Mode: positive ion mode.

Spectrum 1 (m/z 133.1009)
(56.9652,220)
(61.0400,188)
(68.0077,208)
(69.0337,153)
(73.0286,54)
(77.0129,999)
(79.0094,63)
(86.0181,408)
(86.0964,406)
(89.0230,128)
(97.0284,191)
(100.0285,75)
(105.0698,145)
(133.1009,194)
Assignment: Mass differences fit C2H4 to 105.0698. Fragments with one fitting formula: 105.0698 C8H9+. tR 4.1 min.

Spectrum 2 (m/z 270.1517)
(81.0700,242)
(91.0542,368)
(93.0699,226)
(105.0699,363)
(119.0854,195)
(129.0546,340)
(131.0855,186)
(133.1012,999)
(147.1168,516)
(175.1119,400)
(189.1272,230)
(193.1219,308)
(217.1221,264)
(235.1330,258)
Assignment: Ion formula probably C14H24NO2S+. This ion alone may not settle the call. tR 3.9 min.

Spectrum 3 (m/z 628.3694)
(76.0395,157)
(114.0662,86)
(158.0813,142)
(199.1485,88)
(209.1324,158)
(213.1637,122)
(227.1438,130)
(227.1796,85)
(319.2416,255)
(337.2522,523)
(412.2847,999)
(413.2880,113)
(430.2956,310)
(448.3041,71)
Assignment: Main product ions: 430.2956 C26H40NO4+, 337.2522 C24H33O+. C32H54NO11+; most likely C32H53NO11 as [M+H]+. No structure assigned. Likely class: Steroids and steroid derivatives. tR 4.2 min.
Ranked candidates for C32H53NO11 [M+H]+: CC(CCC(=O)NCC(=O)O)C1CCC2C3C(O)CC4CC(OC5OC(CO)C(O)C(O)C5O)CCC4(C)C3CC(O)C12C (in silico): 8% | CC(CCC(=O)NCC(=O)O)C1CCC2C3C(O)CC4CC(O)CCC4(C)C3CC(OC3OC(CO)C(O)C(O)C3O)C12C (in silico): 3% | not listed: 89%

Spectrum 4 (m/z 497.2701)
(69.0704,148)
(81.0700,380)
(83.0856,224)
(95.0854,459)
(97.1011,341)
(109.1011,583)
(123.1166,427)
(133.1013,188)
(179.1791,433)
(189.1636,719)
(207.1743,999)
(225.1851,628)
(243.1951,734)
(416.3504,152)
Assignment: Fragments with one fitting formula: 133.1013 C10H13+, 123.1166 C9H15+, 109.1011 C8H13+, 97.1011 C7H13+, 95.0854 C7H11+, 83.0856 C6H11+, 81.0700 C6H9+, 69.0704 C5H9+. Formula candidates: C21H41N2O11+ (94% of fragment height). tR 4.1 min.

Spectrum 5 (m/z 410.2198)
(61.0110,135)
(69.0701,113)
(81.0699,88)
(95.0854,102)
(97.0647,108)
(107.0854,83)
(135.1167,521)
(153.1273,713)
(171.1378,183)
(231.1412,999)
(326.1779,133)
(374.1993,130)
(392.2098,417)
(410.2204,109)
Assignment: Mass differences fit H2O to 392.2098, 2 H2O to 374.1993. Assigned ions: 231.1412 C12H23O2S+, 153.1273 C10H17O+. C18H36NO7S+; most likely C18H35NO7S as [M+H]+. No structure assigned. tR 4.0 min.

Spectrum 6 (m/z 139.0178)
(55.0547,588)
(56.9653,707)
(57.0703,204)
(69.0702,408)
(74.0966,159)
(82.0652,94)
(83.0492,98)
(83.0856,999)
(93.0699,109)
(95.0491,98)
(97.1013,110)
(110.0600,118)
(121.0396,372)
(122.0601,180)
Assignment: Fragments with one fitting formula: 55.0547 C4H7+. tR 4.2 min.

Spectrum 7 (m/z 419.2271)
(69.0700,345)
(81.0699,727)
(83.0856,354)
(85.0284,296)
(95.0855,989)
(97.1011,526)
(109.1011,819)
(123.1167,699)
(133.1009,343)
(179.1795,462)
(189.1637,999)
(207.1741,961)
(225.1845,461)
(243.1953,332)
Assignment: Mass differences fit C6H8O6 to 243.1953. Fragment formulas: 207.1741 C14H23O+, 189.1637 C14H21+, 95.0855 C7H11+. C20H35O9+; most likely C20H34O9 as [M+H]+. No structure assigned. tR 4.1 min.

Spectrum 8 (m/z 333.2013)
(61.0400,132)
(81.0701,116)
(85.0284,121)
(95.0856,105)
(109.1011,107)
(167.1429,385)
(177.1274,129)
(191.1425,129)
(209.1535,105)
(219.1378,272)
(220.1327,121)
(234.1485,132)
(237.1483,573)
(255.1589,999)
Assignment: Formula candidates: C15H29N2O6+ (96% of fragment height). Top candidate: [M+H]+ of C15H28N2O6. Under C15H29N2O6+: main product ions: 255.1589 C14H23O4+, 237.1483 C14H21O3+. tR 4.0 min.

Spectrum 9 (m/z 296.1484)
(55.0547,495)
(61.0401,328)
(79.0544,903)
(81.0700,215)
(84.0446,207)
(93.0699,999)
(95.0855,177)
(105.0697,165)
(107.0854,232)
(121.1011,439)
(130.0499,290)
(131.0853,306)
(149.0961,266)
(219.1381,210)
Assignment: Mass differences fit C8H13NO5 to 93.0699. Peaks explained: 131.0853 C10H11+, 130.0499 C5H8NO3+, 121.1011 C9H13+, 93.0699 C7H9+, 79.0544 C6H7+, 55.0547 C4H7+. C15H22NO5+; most likely C15H21NO5 as [M+H]+. No structure assigned. tR 4.2 min.

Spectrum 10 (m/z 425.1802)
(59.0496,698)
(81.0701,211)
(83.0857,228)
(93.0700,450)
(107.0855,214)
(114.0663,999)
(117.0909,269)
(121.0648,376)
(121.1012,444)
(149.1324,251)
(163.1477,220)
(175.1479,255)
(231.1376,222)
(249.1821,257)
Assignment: Fragment formulas: 121.1012 C9H13+, 93.0700 C7H9+, 59.0496 C3H7O+. Ion formula probably C21H29O9+. tR 4.2 min.

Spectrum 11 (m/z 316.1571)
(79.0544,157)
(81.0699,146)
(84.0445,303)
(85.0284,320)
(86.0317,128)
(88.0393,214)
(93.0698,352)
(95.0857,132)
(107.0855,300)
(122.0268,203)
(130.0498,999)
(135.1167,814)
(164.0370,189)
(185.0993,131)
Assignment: Formula candidates: C15H26NO4S+ (96% of fragment height). Top candidate: [M+H]+ of C15H25NO4S. Under C15H26NO4S+: peaks explained: 135.1167 C10H15+, 130.0498 C5H8NO3+. tR 3.9 min.

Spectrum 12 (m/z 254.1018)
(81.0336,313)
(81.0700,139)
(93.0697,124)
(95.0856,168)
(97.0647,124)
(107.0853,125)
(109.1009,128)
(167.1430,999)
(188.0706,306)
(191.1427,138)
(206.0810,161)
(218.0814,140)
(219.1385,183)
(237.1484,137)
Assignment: Mass differences fit 2 H2O to 218.0814. Fragments with one fitting formula: 109.1009 C8H13+, 107.0853 C8H11+, 97.0647 C6H9O+, 95.0856 C7H11+, 93.0697 C7H9+, 81.0700 C6H9+, 81.0336 C5H5O+. tR 4.0 min.

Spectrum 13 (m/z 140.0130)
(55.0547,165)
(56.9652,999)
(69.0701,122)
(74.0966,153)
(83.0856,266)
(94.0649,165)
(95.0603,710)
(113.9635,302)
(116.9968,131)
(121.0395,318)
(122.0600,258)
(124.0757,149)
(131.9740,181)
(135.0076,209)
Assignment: Unassigned. tR 4.2 min.

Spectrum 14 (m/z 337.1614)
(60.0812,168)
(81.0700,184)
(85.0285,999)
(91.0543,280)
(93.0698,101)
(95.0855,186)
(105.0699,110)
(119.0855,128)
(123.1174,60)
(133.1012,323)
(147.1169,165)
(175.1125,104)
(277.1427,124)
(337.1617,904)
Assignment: C16H26NaO6+; most likely C16H26O6 as [M+Na]+. No structure assigned. This ion alone may not settle the call. tR 4.1 min.

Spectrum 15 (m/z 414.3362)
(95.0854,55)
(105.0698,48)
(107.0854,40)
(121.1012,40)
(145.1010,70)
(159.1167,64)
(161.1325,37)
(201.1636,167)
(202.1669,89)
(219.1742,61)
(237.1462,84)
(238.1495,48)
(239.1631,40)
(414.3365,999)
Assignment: Fragments with one fitting formula: 161.1325 C12H17+, 159.1167 C12H15+, 145.1010 C11H13+, 121.1012 C9H13+, 107.0854 C8H11+, 105.0698 C8H9+, 95.0854 C7H11+. tR 4.0 min.

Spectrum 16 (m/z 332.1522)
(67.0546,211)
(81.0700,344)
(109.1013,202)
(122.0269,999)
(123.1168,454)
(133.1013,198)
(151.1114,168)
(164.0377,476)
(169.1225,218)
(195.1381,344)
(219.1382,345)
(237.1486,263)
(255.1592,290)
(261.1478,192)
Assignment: C15H26NO5S+; most likely C15H25NO5S as [M+H]+. No structure assigned. Likely class: Carboxylic acids and derivatives. A better scan would help confirm this. tR 4.2 min.

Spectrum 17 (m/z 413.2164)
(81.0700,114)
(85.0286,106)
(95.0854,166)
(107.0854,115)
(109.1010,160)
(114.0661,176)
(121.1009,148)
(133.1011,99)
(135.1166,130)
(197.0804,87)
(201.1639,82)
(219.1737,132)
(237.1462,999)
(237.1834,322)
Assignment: Peaks explained: 219.1737 C15H23O+, 121.1009 C9H13+, 109.1010 C8H13+, 95.0854 C7H11+. Ion formula probably C21H33O8+. tR 4.1 min.

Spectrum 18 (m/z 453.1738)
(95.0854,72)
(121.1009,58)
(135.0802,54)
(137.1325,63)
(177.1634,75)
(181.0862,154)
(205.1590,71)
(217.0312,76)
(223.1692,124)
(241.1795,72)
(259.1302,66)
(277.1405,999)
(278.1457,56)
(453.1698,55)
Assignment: Ion formula probably C22H29O10+. A better scan would help confirm this. Much of the strong signal is not assigned to this ion. tR 4.0 min.

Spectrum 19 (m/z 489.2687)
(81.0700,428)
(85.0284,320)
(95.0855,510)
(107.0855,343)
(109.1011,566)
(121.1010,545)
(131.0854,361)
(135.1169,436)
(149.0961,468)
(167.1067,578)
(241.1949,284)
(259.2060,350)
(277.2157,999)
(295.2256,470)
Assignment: Fragment formulas: 277.2157 C18H29O2+, 167.1067 C10H15O2+. C24H41O10+; most likely C24H40O10 as [M+H]+. No structure assigned. Likely class: Fatty Acyls. tR 3.9 min.

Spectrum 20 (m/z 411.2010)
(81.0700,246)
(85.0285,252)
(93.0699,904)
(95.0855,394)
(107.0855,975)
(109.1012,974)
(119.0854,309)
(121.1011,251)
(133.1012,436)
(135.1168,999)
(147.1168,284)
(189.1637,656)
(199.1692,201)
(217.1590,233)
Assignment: Peaks explained: 189.1637 C14H21+, 135.1168 C10H15+, 133.1012 C10H13+, 109.1012 C8H13+, 107.0855 C8H11+, 93.0699 C7H9+. Ion formula probably C21H31O8+. tR 4.1 min.

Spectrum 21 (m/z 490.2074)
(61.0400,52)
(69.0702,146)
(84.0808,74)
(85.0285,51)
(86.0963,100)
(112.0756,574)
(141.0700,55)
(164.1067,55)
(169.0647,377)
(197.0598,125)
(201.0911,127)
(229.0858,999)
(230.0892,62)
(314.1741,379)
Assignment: Main product ions: 314.1741 C19H24NO3+, 229.0858 C14H13O3+, 201.0911 C13H13O2+, 169.0647 C12H9O+, 112.0756 C6H10NO+, 69.0702 C5H9+. C25H32NO9+; most likely C25H31NO9 as [M+H]+. No structure assigned. Likely class: Organooxygen compounds. tR 4.1 min.
Ranked candidates for C25H31NO9 [M+H]+: COc1cc(C=CC=CC=CC(=O)N2CCCCC2)ccc1OC1OC(C(=O)O)C(O)C(O)C1O (in silico): 15% | not listed: 85%

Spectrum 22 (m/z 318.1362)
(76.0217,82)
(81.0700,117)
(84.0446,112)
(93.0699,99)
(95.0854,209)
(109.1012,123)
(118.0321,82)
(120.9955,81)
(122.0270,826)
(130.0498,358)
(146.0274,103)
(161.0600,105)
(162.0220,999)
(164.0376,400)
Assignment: Fragment formulas: 162.0220 C5H8NO3S+, 122.0270 C3H8NO2S+. Ion formula probably C14H24NO5S+. tR 4.1 min.

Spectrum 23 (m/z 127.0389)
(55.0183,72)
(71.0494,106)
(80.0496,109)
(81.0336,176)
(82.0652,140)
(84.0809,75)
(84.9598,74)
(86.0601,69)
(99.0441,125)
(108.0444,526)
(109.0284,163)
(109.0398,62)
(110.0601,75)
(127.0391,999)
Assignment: Mass differences fit H2O to 109.0284, CO to 99.0441, CH2O2 to 81.0336. Fragments with one fitting formula: 109.0284 C6H5O2+, 99.0441 C5H7O2+, 81.0336 C5H5O+, 71.0494 C4H7O+, 55.0183 C3H3O+. tR 4.2 min.

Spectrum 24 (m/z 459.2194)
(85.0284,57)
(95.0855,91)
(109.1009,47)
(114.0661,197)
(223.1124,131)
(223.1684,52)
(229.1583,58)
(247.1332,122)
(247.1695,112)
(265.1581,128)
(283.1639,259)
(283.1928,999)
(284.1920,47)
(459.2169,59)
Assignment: Ion formula probably C20H36NaO10+. A better scan would help confirm this. tR 4.1 min.

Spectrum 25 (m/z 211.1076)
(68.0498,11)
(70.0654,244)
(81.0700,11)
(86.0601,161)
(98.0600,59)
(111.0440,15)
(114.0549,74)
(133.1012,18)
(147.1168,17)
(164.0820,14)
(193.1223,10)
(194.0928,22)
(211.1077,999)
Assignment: Main product ions: 114.0549 C5H8NO2+, 111.0440 C6H7O2+, 98.0600 C5H8NO+, 86.0601 C4H8NO+, 70.0654 C4H8N+, 68.0498 C4H6N+. Tentatively Cyclic-Pro-hyp, O=C1C2CC(O)CN2C(=O)C2CCCN12 or a related isomer (C10H14N2O3, [M+H]+). Likely class: Carboxylic acids and derivatives. tR 4.2 min.
Ranked candidates for C10H14N2O3 [M+H]+: Cyclic-Pro-hyp, O=C1C2CC(O)CN2C(=O)C2CCCN12: 60% | not listed: 40%

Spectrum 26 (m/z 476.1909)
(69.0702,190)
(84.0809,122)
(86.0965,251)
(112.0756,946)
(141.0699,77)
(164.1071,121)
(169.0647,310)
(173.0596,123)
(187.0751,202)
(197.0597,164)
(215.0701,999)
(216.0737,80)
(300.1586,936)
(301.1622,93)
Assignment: Mass differences fit C6H8O6 to 300.1586. Fragment formulas: 300.1586 C18H22NO3+, 215.0701 C13H11O3+, 187.0751 C12H11O2+, 169.0647 C12H9O+, 112.0756 C6H10NO+, 86.0965 C5H12N+. C24H30NO9+; most likely C24H29NO9 as [M+H]+. No structure assigned. tR 4.0 min.

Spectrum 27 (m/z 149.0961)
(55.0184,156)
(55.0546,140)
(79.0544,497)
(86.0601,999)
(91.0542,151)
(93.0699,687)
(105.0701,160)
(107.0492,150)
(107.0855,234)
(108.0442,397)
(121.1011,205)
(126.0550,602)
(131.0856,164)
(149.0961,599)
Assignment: Mass differences fit H2O to 131.0856, CO to 121.1011, C2H2O to 107.0855, C3H6 to 107.0492. Assigned ions: 93.0699 C7H9+, 79.0544 C6H7+. The ion is C10H13O+. Possibly formed in the source. tR 4.1 min.

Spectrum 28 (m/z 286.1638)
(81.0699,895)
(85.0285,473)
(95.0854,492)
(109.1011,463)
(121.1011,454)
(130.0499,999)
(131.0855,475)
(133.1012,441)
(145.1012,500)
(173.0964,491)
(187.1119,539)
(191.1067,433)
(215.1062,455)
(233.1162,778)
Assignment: Ion formula probably C14H24NO5+. A better scan would help confirm this. tR 4.0 min.

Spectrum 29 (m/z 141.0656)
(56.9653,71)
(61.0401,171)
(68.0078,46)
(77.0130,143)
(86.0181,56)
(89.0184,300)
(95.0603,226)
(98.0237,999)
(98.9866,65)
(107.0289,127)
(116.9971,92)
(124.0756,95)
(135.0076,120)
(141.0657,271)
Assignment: Mass differences fit CH2O2 to 95.0603. Main product ions: 98.0237 C4H4NO2+, 95.0603 C5H7N2+. C6H9N2O2+; most likely C6H8N2O2 as [M+H]+. No structure assigned. tR 4.1 min.

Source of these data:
Sample origin: Homo sapiens
Mass spectrometer: Q Exactive
Run details: clinical group: type 1 diabetes, overweight; method: C18 RP-UHPLC, positive mode, Q Exactive; material: urine
Dataset: IIN - Seed Urine Data
Keywords: Urine, Diabetes, Human
